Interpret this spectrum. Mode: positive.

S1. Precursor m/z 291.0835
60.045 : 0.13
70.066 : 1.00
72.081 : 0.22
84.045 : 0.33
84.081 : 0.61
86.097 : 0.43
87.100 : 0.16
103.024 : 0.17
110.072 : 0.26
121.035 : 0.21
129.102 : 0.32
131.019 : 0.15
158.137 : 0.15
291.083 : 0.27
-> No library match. No confident formula. Low-mass fragments fit 86.097 C5H12N+, 84.081 C5H10N+, 84.045 C4H6NO+, 72.081 C4H10N+, 70.066 C4H8N+, 60.045 C2H6NO+. Possible markers: 86.097 (leucine or isoleucine immonium), 84.081 (lysine or pipecolate immonium), 84.045 (glutamate or glutamine fragment). Collision energy 27.5.

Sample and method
Source given for the study: Carica papaya
MS platform: Q Exactive
Data set: Reference metabolome of Carica papaya, several tissues, redundant spectra removed
